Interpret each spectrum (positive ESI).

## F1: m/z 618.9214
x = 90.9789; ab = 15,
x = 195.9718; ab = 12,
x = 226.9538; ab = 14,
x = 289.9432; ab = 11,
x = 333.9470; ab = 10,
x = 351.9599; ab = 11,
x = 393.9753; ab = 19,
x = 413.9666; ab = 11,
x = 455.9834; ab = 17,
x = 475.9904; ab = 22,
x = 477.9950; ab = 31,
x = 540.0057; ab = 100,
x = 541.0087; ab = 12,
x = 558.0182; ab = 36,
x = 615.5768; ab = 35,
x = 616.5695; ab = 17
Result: Likely inorganic or metal-containing ion. This scan alone may not settle the call. Eluted at 12.5 min.

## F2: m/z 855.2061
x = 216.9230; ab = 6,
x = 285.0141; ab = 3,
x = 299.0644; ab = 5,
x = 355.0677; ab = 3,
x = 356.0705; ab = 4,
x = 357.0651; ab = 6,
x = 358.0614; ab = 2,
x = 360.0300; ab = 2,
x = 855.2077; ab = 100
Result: Likely siloxane background ion. Eluted at 10.9 min.

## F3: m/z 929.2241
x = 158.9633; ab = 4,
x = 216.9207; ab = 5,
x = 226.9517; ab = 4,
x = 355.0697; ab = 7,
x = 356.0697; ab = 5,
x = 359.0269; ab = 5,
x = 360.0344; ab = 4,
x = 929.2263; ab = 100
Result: Likely siloxane background ion. This scan alone may not settle the call. Eluted at 11.4 min.

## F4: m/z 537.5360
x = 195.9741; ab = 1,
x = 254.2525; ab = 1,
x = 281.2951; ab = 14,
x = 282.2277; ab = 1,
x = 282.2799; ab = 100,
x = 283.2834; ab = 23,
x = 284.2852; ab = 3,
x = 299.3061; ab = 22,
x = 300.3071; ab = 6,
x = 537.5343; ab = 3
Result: [M+H]+ of C34H68N2O2; a weak lead is N-[2-(hexadecanoylamino)ethyl]hexadecanamide, CCCCCCCCCCCCCCCC(=O)NCCNC(=O)CCCCCCCCCCCCCCC or something close to it. Class: Fatty Acyls. Eluted at 12.0 min.
Ranked candidates for C34H68N2O2 [M+H]+: 0.68 N-[2-(hexadecanoylamino)ethyl]hexadecanamide, CCCCCCCCCCCCCCCC(=O)NCCNC(=O)CCCCCCCCCCCCCCC; 0.32 something else

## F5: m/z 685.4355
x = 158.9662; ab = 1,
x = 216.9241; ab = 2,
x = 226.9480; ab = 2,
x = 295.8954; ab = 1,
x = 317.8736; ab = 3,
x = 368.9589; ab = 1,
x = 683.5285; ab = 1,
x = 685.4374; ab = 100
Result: The ion is C42H63NaO4P+. This ion alone may not settle the call. Eluted at 11.7 min.

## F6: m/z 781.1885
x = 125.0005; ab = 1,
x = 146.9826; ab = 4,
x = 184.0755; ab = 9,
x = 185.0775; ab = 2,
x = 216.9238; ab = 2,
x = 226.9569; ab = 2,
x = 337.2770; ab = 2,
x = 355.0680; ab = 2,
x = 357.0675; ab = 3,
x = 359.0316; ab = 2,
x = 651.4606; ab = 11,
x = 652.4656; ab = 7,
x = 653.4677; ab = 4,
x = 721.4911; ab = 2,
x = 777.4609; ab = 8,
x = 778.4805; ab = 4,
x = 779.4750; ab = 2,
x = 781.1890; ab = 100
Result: Likely siloxane background ion. This scan alone may not settle the call. Eluted at 10.5 min.

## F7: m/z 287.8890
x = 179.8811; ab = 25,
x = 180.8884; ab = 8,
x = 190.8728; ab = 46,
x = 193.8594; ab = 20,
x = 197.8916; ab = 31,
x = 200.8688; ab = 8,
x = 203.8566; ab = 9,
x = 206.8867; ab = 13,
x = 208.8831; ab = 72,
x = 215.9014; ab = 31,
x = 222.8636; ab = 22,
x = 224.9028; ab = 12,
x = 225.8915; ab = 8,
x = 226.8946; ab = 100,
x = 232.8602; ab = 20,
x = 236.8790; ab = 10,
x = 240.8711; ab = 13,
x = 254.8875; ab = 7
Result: Likely inorganic or metal-containing ion. Eluted at 13.3 min.

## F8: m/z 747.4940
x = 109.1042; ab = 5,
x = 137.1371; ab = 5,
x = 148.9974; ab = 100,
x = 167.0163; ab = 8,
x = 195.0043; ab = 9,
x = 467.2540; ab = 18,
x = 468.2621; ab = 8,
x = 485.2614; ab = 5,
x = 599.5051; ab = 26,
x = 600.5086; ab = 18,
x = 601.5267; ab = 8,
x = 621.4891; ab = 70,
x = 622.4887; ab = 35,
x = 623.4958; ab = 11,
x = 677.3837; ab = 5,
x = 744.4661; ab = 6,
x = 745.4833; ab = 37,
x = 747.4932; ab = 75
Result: [M+Na]+ of C41H73O8P; a weak lead is CCCCCC=CCC=CCCCCCCCC(=O)OCC(COP(=O)(O)OCC)OC(=O)CCCCCCCC=CCC=CCCCCC or something close to it. Class: Glycerophospholipids. Eluted at 9.9 min.
Ranked candidates for C41H73O8P [M+Na]+: 0.51 CCCCCC=CCC=CCCCCCCCC(=O)OCC(COP(=O)(O)OCC)OC(=O)CCCCCCCC=CCC=CCCCCC; 0.07 CCCC=CCC=CCCCCCCCC(=O)OCC(COP(=O)(O)OCC)OC(=O)CCCCCCCCCC=CCC=CCCCCC; 0.03 CCCCC=CCC=CCCCCCCCC(=O)OCC(COP(=O)(O)OCC)OC(=O)CCCCCCCC=CCC=CCCCCCC; 0.39 something else

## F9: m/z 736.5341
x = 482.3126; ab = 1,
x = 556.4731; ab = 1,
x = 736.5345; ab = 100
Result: Mass differences fit C6H12O6 to 556.4731. Best ion formula, uncertain: C42H75NO7P+. This scan alone may not settle the call. Eluted at 10.0 min.

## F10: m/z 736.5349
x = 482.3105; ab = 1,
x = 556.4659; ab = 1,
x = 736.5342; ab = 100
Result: Best ion formula, uncertain: C40H75NNaO9+. This scan alone may not settle the call. Eluted at 9.9 min.

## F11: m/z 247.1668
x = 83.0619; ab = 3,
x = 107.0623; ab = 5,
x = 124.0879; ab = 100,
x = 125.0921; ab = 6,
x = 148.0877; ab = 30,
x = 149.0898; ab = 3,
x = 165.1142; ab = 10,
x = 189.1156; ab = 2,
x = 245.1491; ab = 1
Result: Best ion formula, uncertain: C12H19N6+. Eluted at 13.1 min.

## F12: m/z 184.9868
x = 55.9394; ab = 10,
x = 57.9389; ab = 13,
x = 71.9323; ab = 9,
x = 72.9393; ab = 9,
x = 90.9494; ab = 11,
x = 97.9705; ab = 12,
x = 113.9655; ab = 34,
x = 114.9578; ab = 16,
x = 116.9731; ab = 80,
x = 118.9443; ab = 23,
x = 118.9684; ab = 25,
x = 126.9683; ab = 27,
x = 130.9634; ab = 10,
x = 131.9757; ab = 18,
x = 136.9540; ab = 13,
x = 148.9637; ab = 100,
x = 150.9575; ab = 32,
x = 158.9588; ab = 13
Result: Likely inorganic or metal-containing ion. Eluted at 13.3 min.

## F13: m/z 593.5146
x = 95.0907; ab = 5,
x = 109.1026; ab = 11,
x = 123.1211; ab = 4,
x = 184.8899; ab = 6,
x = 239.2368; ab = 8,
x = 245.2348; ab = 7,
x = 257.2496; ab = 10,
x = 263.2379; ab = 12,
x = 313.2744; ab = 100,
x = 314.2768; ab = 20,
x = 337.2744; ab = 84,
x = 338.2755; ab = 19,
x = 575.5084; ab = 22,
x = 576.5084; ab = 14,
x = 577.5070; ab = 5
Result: Mass differences fit H2O to 575.5084. Best ion formula, uncertain: C37H69O5+. Eluted at 10.6 min.

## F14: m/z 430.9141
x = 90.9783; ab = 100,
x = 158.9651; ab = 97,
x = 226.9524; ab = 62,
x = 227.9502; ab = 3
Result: Likely inorganic or metal-containing ion. Eluted at 13.2 min.

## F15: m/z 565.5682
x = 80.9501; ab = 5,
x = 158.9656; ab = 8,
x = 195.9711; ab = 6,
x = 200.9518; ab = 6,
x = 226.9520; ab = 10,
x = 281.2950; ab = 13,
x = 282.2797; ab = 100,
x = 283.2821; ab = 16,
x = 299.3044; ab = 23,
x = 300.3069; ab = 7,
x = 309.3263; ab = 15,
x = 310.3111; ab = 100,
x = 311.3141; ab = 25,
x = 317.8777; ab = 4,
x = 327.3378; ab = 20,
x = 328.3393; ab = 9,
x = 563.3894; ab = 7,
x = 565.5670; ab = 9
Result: [M+H]+ of C36H72N2O2; probably N-[2-(hexadecanoylamino)ethyl]octadecanamide, CCCCCCCCCCCCCCCCCC(=O)NCCNC(=O)CCCCCCCCCCCCCCC or a near isomer. Class: Fatty Acyls. This scan alone may not settle the call. Eluted at 13.1 min.
Ranked candidates for C36H72N2O2 [M+H]+: 0.71 N-[2-(hexadecanoylamino)ethyl]octadecanamide, CCCCCCCCCCCCCCCCCC(=O)NCCNC(=O)CCCCCCCCCCCCCCC; 0.29 something else

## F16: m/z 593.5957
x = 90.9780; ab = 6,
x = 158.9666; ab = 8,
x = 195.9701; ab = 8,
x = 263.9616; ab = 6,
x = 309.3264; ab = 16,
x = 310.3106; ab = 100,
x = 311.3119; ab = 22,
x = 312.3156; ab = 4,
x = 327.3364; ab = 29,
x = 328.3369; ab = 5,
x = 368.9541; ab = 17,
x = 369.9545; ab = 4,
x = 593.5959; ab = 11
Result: [M+H]+ of C38H76N2O2; probably CCCCCCCCCCCCCCCCCC(=O)NCCNC(=O)CCCCCCCCCCCCCCCCC or a near isomer. Class: Fatty Acyls. Eluted at 11.9 min.
Ranked candidates for C38H76N2O2 [M+H]+: 0.74 CCCCCCCCCCCCCCCCCC(=O)NCCNC(=O)CCCCCCCCCCCCCCCCC; 0.26 something else

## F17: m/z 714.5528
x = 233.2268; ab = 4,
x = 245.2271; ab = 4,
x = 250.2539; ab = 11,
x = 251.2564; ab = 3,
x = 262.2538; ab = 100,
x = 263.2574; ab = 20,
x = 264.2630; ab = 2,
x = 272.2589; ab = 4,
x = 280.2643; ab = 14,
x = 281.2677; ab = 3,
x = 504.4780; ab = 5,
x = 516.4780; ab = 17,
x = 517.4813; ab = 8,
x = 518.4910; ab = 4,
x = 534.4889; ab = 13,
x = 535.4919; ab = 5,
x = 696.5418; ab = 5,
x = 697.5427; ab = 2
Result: Mass differences fit C6H12O6 to 534.4889. A weak lead: HexCer 34:2;O3, C40H75NO9, [M+H]+. Eluted at 9.9 min.

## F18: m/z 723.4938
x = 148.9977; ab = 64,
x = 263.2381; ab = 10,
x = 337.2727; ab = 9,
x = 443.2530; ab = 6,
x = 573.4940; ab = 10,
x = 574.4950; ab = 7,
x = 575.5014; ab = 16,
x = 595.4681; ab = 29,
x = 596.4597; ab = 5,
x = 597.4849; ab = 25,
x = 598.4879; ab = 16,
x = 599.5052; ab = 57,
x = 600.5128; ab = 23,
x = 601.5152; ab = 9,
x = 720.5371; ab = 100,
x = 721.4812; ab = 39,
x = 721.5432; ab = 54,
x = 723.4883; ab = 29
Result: The ion is C39H73NaO8P+. Class: Glycerophospholipids. Eluted at 10.2 min.

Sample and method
Source given for the study: food metagenome
Instrument: maXis
Preparation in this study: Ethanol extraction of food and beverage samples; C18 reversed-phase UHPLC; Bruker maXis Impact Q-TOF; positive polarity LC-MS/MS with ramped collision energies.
Material: food and beverage
Method: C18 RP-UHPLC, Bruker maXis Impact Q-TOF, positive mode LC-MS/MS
Extract: ethanol
Dataset: Global Foodomics dataset 3500
Keywords: food
